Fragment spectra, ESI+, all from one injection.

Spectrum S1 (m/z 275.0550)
mz 91.0542; intensity 100; assignment C7H7+
mz 115.0541; intensity 94; assignment C9H7+
mz 128.0620; intensity 64; assignment C10H8+•
mz 117.0700; intensity 63
mz 77.0387; intensity 43; assignment C6H5+
mz 69.0337; intensity 37; assignment C4H5O+
mz 123.0438; intensity 36; assignment C7H7O2+
mz 145.0648; intensity 35; assignment C10H9O+
mz 41.0380; intensity 34; assignment C3H5+
mz 127.0543; intensity 33; assignment C10H7+
mz 105.0339; intensity 30; assignment C7H5O+
mz 173.0597; intensity 26; assignment C11H9O2+
mz 79.0541; intensity 26; assignment C6H7+
mz 191.0704; intensity 24; assignment C11H11O3+ (C3O3 lost)
mz 129.0694; intensity 17; assignment C10H9+
mz 43.0179; intensity 16; assignment C2H3O+
mz 68.9971; intensity 16; assignment C3HO2+
mz 95.0491; intensity 15; assignment C6H7O+
mz 189.0180; intensity 15
mz 137.0232; intensity 14; assignment C7H5O3+
mz 55.0173; intensity 13; assignment C3H3O+
mz 133.0289; intensity 13; assignment C8H5O2+
mz 131.0486; intensity 12; assignment C9H7O+
mz 147.0443; intensity 12; assignment C9H7O2+
mz 103.0539; intensity 12; assignment C8H7+
mz 65.0386; intensity 11; assignment C5H5+
mz 107.0492; intensity 11; assignment C7H7O+
mz 67.0539; intensity 10
mz 67.0177; intensity 9; assignment C4H3O+
mz 105.0698; intensity 9
mz 135.0799; intensity 9
mz 151.0389; intensity 8; assignment C8H7O3+
mz 132.0563; intensity 8
mz 53.0382; intensity 7; assignment C4H5+
mz 116.0618; intensity 6
mz 93.0332; intensity 6; assignment C6H5O+
-> Ion formula probably C14H11O6+. Eluted at 3.3 min.

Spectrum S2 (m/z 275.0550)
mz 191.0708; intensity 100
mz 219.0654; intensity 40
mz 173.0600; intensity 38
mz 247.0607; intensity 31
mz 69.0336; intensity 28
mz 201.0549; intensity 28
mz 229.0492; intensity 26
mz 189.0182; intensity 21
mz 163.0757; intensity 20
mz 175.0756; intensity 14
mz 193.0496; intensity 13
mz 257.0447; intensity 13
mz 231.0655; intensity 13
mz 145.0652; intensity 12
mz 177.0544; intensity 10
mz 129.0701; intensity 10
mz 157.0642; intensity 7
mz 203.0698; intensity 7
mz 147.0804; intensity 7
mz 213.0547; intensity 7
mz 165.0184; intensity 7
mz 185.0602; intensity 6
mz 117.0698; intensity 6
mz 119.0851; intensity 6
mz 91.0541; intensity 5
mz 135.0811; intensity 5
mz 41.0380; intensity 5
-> Likely metal adduct ion. Eluted at 3.4 min.

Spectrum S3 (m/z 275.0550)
mz 91.0540; intensity 100; assignment C7H7+
mz 115.0540; intensity 86; assignment C9H7+
mz 128.0620; intensity 63; assignment C10H8+•
mz 117.0700; intensity 59
mz 77.0387; intensity 42; assignment C6H5+
mz 127.0545; intensity 40; assignment C10H7+
mz 123.0438; intensity 35; assignment C7H7O2+
mz 41.0379; intensity 32; assignment C3H5+
mz 145.0650; intensity 32; assignment C10H9O+
mz 105.0339; intensity 30; assignment C7H5O+
mz 69.0336; intensity 30; assignment C4H5O+
mz 79.0541; intensity 28; assignment C6H7+
mz 173.0597; intensity 26; assignment C11H9O2+
mz 191.0709; intensity 22; assignment C11H11O3+ (C3O3 lost)
mz 43.0179; intensity 17; assignment C2H3O+
mz 55.0173; intensity 17; assignment C3H3O+
mz 129.0695; intensity 16; assignment C10H9+
mz 189.0182; intensity 16
mz 95.0491; intensity 15; assignment C6H7O+
mz 103.0539; intensity 14; assignment C8H7+
mz 133.0289; intensity 13; assignment C8H5O2+
mz 137.0233; intensity 12; assignment C7H5O3+
mz 107.0493; intensity 11; assignment C7H7O+
mz 68.9970; intensity 11; assignment C3HO2+
mz 151.0391; intensity 11; assignment C8H7O3+
mz 135.0800; intensity 10
mz 67.0538; intensity 10
mz 131.0486; intensity 10; assignment C9H7O+
mz 93.0701; intensity 9
mz 132.0574; intensity 9
mz 147.0446; intensity 8; assignment C9H7O2+
mz 105.0702; intensity 8
mz 107.0852; intensity 8
mz 65.0387; intensity 8; assignment C5H5+
mz 67.0182; intensity 7; assignment C4H3O+
mz 121.0648; intensity 7
-> Ion formula probably C14H11O6+. Eluted at 3.4 min.

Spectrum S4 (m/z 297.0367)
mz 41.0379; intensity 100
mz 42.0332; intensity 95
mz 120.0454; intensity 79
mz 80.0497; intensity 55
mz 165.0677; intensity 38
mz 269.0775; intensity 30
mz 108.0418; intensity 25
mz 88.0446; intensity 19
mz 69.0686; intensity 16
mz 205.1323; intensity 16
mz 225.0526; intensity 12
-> Ion formula probably C14H10NaO6+. This ion alone may not settle the call. Some main peaks are unassigned, so the spectrum may be mixed. Eluted at 3.4 min.

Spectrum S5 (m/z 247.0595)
mz 191.0705; intensity 100; assignment C11H11O3+ (C2O2 lost)
mz 145.0646; intensity 49; assignment C10H9O+
mz 247.0567; intensity 38
mz 177.0542; intensity 35; assignment C10H9O3+ (C3H2O2 lost)
mz 165.0188; intensity 34; assignment C8H5O4+ (C5H6O lost)
mz 149.0594; intensity 25; assignment C9H9O2+ (C4H2O3 lost)
mz 219.0636; intensity 24
mz 117.0711; intensity 22
mz 163.0768; intensity 20
mz 91.0538; intensity 20; assignment C7H7+
mz 135.0819; intensity 14
mz 115.0544; intensity 13; assignment C9H7+
mz 201.0541; intensity 11; assignment C12H9O3+ (CH2O2 lost)
mz 193.0493; intensity 11; assignment C10H9O4+ (C3H2O lost)
mz 229.0503; intensity 11; assignment C13H9O4+ (H2O lost)
mz 137.0210; intensity 10
mz 179.0367; intensity 9
mz 177.9977; intensity 9
mz 173.0587; intensity 8
mz 127.0545; intensity 8; assignment C10H7+
mz 132.0575; intensity 7
mz 157.0632; intensity 7
mz 107.0491; intensity 7; assignment C7H7O+
mz 103.0534; intensity 6; assignment C8H7+
mz 153.0525; intensity 6
mz 97.0287; intensity 6; assignment C5H5O2+
mz 69.0343; intensity 5; assignment C4H5O+
mz 204.0398; intensity 5
mz 197.0032; intensity 5
mz 207.0262; intensity 5
mz 151.0365; intensity 5
mz 133.0298; intensity 5
mz 129.0725; intensity 5
-> Composition C13H11O5+; not identified further. A better scan would help confirm this. Eluted at 3.4 min.

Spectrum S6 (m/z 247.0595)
mz 91.0543; intensity 100; assignment C7H7+
mz 77.0386; intensity 43; assignment C6H5+
mz 79.0539; intensity 38; assignment C6H7+
mz 117.0706; intensity 32; assignment C9H9+
mz 123.0436; intensity 32; assignment C7H7O2+
mz 65.0387; intensity 31; assignment C5H5+
mz 115.0549; intensity 29; assignment C9H7+
mz 95.0489; intensity 23; assignment C6H7O+
mz 43.0180; intensity 23; assignment C2H3O+
mz 69.0343; intensity 21; assignment C4H5O+
mz 116.0635; intensity 15
mz 105.0337; intensity 14; assignment C7H5O+
mz 127.0530; intensity 14
mz 41.0376; intensity 13; assignment C3H5+
mz 191.0711; intensity 13; assignment C11H11O3+ (C2O2 lost)
mz 68.9970; intensity 11; assignment C3HO2+
mz 103.0532; intensity 10; assignment C8H7+
mz 67.0539; intensity 9; assignment C5H7+
mz 147.0423; intensity 8
mz 133.0290; intensity 8; assignment C8H5O2+
mz 53.0028; intensity 7; assignment C3HO+
mz 128.0616; intensity 7
mz 163.0754; intensity 6; assignment C10H11O2+ (C3O3 lost)
mz 51.0238; intensity 6; assignment C4H3+
mz 55.0554; intensity 4
mz 119.0855; intensity 4
mz 55.0169; intensity 4; assignment C3H3O+
mz 151.0392; intensity 4; assignment C8H7O3+ (C5H4O2 lost)
-> Likely formula C13H10O5 ([M+H]+, ion C13H11O5+). Eluted at 3.4 min.
Candidates for C13H10O5 [M+H]+, with the chance of each: 7,8-dihydroxy-3,9-dimethylpyrano[4,3-b][1]benzofuran-1-one, Cc1cc2oc3cc(O)c(O)c(C)c3c2c(=O)o1: 0.09; 6,7-dihydroxy-3,8-dimethylpyrano[4,3-b][1]benzofuran-1-one, Cc1cc2oc3c(O)c(O)c(C)cc3c2c(=O)o1: 0.05; Citromycin, Cc1cc(=O)c2c(o1)-c1cc(O)c(O)cc1OC2: 0.03; none of these: 0.83

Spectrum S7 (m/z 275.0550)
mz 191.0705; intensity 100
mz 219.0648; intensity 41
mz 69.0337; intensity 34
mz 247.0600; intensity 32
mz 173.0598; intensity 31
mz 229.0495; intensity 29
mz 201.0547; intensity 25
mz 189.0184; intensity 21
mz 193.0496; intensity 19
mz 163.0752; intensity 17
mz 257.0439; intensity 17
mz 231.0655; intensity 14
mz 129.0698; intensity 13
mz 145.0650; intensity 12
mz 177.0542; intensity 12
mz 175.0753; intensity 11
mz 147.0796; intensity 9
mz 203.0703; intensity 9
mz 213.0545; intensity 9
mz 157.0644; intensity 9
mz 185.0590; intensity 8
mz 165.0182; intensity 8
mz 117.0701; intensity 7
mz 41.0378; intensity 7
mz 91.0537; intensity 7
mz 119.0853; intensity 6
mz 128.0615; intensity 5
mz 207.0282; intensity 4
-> Likely metal adduct ion. Eluted at 3.4 min.

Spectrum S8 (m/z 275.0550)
mz 91.0539; intensity 100; assignment C7H7+
mz 115.0538; intensity 83; assignment C9H7+
mz 128.0620; intensity 55; assignment C10H8+•
mz 117.0703; intensity 53
mz 77.0388; intensity 45; assignment C6H5+
mz 127.0543; intensity 36; assignment C10H7+
mz 41.0380; intensity 34; assignment C3H5+
mz 145.0649; intensity 31; assignment C10H9O+
mz 69.0338; intensity 29; assignment C4H5O+
mz 123.0442; intensity 29; assignment C7H7O2+
mz 105.0337; intensity 29; assignment C7H5O+
mz 79.0541; intensity 24; assignment C6H7+
mz 173.0589; intensity 20; assignment C11H9O2+
mz 191.0709; intensity 18; assignment C11H11O3+ (C3O3 lost)
mz 95.0485; intensity 18; assignment C6H7O+
mz 68.9971; intensity 16; assignment C3HO2+
mz 55.0177; intensity 15; assignment C3H3O+
mz 103.0537; intensity 13; assignment C8H7+
mz 135.0808; intensity 13
mz 137.0237; intensity 12; assignment C7H5O3+
mz 129.0692; intensity 12; assignment C10H9+
mz 65.0390; intensity 12; assignment C5H5+
mz 133.0286; intensity 12; assignment C8H5O2+
mz 189.0179; intensity 11
mz 43.0179; intensity 11; assignment C2H3O+
mz 131.0491; intensity 10; assignment C9H7O+
mz 105.0701; intensity 10
mz 67.0538; intensity 10
mz 147.0447; intensity 9; assignment C9H7O2+
mz 107.0850; intensity 8
mz 151.0380; intensity 8
mz 107.0491; intensity 7; assignment C7H7O+
mz 67.0179; intensity 7; assignment C4H3O+
mz 116.0616; intensity 6
mz 53.0382; intensity 6; assignment C4H5+
mz 161.0230; intensity 6; assignment C9H5O3+
-> Ion formula probably C14H11O6+. Eluted at 3.4 min.

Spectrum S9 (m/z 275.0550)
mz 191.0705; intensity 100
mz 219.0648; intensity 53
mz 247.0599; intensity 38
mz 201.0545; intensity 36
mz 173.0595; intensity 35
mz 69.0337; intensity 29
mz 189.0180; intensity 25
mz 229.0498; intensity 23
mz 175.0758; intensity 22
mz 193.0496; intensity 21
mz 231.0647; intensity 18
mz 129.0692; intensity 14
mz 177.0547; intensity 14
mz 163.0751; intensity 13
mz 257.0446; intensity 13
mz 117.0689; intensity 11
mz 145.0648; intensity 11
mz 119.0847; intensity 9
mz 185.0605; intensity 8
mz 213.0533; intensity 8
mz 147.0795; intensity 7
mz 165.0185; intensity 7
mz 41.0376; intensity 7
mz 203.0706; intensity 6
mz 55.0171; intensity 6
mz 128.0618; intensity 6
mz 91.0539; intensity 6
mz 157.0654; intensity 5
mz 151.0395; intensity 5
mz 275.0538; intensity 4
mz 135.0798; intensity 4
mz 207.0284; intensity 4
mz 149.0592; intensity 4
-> Likely metal adduct ion. Eluted at 3.4 min.

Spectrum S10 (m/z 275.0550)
mz 91.0538; intensity 100; assignment C7H7+
mz 115.0540; intensity 78; assignment C9H7+
mz 117.0699; intensity 58
mz 128.0620; intensity 48; assignment C10H8+•
mz 77.0387; intensity 41; assignment C6H5+
mz 127.0547; intensity 31; assignment C10H7+
mz 105.0336; intensity 30; assignment C7H5O+
mz 145.0649; intensity 30; assignment C10H9O+
mz 41.0377; intensity 30; assignment C3H5+
mz 123.0441; intensity 29; assignment C7H7O2+
mz 69.0336; intensity 28; assignment C4H5O+
mz 79.0542; intensity 23; assignment C6H7+
mz 173.0591; intensity 22; assignment C11H9O2+
mz 191.0701; intensity 20; assignment C11H11O3+ (C3O3 lost)
mz 43.0175; intensity 20; assignment C2H3O+
mz 137.0232; intensity 19; assignment C7H5O3+
mz 55.0170; intensity 17; assignment C3H3O+
mz 189.0180; intensity 14
mz 95.0491; intensity 14; assignment C6H7O+
mz 103.0536; intensity 13; assignment C8H7+
mz 107.0492; intensity 12; assignment C7H7O+
mz 147.0450; intensity 11; assignment C9H7O2+
mz 67.0538; intensity 11
mz 116.0615; intensity 10; assignment C9H8+•
mz 93.0696; intensity 10
mz 129.0693; intensity 9; assignment C10H9+
mz 133.0285; intensity 8; assignment C8H5O2+
mz 151.0370; intensity 8
mz 135.0816; intensity 8
mz 67.0177; intensity 8; assignment C4H3O+
mz 68.9973; intensity 8; assignment C3HO2+
mz 132.0566; intensity 8
mz 157.0641; intensity 7; assignment C11H9O+
mz 53.0380; intensity 7; assignment C4H5+
mz 107.0855; intensity 7
mz 131.0482; intensity 6; assignment C9H7O+
-> Ion formula probably C14H11O6+. Eluted at 3.4 min.

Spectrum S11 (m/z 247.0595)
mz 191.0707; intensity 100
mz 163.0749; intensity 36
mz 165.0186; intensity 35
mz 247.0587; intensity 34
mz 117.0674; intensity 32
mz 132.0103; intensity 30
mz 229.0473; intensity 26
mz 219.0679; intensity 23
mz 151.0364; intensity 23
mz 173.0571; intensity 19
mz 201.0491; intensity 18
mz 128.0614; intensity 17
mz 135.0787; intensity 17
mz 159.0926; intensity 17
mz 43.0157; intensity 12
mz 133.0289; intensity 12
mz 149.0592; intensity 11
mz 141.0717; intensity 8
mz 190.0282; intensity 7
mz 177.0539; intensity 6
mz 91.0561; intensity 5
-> Composition C13H11O5+; not identified further. Eluted at 3.4 min.

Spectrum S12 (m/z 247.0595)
mz 142.0672; intensity 100
mz 77.0387; intensity 93; assignment C6H5+
mz 41.0378; intensity 84; assignment C3H5+
mz 91.0556; intensity 74
mz 105.0341; intensity 72; assignment C7H5O+
mz 68.9968; intensity 71; assignment C3HO2+
mz 127.0542; intensity 63; assignment C10H7+
mz 67.0556; intensity 56
mz 117.0703; intensity 53; assignment C9H9+
mz 69.0339; intensity 50; assignment C4H5O+
mz 115.0530; intensity 47
mz 135.0816; intensity 39
mz 65.0390; intensity 32; assignment C5H5+
mz 121.0622; intensity 30
mz 118.0642; intensity 30
mz 107.0524; intensity 30
mz 149.0558; intensity 26
mz 146.0616; intensity 25
mz 128.0638; intensity 20
mz 191.0668; intensity 20
mz 43.0180; intensity 20; assignment C2H3O+
mz 144.0594; intensity 18
mz 176.0432; intensity 17
mz 145.0733; intensity 8
-> Likely formula C13H10O5 ([M+H]+, ion C13H11O5+). Eluted at 3.4 min.
Candidates for C13H10O5 [M+H]+, with the chance of each: 7,8-dihydroxy-3,9-dimethylpyrano[4,3-b][1]benzofuran-1-one, Cc1cc2oc3cc(O)c(O)c(C)c3c2c(=O)o1: 0.25; Citromycin, Cc1cc(=O)c2c(o1)-c1cc(O)c(O)cc1OC2: 0.11; 6,7-dihydroxy-3,8-dimethylpyrano[4,3-b][1]benzofuran-1-one, Cc1cc2oc3c(O)c(O)c(C)cc3c2c(=O)o1: 0.09; 7,9-dihydroxy-4-methyl-10H-pyrano[3,2-b]chromen-2-one, Cc1cc(=O)oc2c1Oc1cc(O)cc(O)c1C2: 0.06; hispidin, O=c1cc(O)cc(C=Cc2ccc(O)c(O)c2)o1: 0.06; none of these: 0.43

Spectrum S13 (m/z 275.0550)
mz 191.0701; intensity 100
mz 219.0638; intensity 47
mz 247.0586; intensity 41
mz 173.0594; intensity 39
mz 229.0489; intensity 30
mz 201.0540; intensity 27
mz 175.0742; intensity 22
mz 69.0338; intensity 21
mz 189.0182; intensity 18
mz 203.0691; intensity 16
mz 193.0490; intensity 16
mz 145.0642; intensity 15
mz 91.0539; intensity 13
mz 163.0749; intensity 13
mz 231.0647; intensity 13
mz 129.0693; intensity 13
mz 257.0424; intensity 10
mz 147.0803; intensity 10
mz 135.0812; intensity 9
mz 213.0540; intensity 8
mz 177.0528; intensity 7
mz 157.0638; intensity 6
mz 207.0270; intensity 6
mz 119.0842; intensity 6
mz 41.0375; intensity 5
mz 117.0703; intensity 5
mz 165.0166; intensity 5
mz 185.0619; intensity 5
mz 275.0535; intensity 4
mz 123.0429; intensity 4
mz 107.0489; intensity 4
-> Likely metal adduct ion. Eluted at 3.5 min.

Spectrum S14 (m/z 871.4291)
mz 285.1451; intensity 100
mz 173.0924; intensity 55; assignment C7H13N2O3+
mz 131.0816; intensity 23; assignment C5H11N2O2+
mz 569.2809; intensity 15
mz 303.1551; intensity 12
mz 191.1021; intensity 9; assignment C7H15N2O4+
mz 267.1339; intensity 9
mz 114.0546; intensity 8; assignment C5H8NO2+
-> Likely formula C39H62N6O16 ([M+H]+, ion C39H63N6O16+). Eluted at 3.5 min.
Candidates for C39H62N6O16 [M+H]+, with the chance of each: CC(=O)NC(CCCN(O)C(=O)C=C(C)CCOC(=O)C(CCCN(O)C(=O)C=C(C)CCOC(=O)C(CCCN(O)C(=O)C=C(C)CCO)NC(C)=O)NC(C)=O)C(=O)O (in silico): 0.18; none of these: 0.82

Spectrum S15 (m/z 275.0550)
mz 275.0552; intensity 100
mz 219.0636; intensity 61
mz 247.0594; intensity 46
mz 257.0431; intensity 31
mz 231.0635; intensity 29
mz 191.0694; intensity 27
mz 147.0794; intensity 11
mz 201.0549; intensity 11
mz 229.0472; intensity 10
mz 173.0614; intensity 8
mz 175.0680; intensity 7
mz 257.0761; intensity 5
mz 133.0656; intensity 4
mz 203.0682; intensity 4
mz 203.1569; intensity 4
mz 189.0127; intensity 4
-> Ion formula probably C14H11O6+. A better scan would help confirm this. Eluted at 3.5 min.

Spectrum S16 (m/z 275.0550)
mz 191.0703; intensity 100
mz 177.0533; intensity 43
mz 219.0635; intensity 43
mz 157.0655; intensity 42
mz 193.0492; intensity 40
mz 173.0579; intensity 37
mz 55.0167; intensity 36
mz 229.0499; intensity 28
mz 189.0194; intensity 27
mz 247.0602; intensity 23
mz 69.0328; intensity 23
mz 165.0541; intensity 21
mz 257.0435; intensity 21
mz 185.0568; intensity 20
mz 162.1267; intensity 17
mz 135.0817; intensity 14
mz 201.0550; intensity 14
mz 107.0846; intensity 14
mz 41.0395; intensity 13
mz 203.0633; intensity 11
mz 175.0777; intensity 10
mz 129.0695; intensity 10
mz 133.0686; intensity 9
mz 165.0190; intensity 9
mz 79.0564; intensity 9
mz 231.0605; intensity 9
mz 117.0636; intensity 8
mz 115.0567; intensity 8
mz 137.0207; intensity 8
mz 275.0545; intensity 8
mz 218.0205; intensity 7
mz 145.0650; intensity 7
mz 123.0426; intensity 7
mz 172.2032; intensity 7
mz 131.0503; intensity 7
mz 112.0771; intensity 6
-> Likely metal adduct ion. Eluted at 3.5 min.

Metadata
Organism or sample type: Penicillium atrosanguineum
MS platform: 6545 Q-TOF LC/MS
Preparation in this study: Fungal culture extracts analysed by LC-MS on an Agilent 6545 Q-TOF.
Dataset: Phoenicin switch: Penicillium atrosanguineum on various growth media
Repository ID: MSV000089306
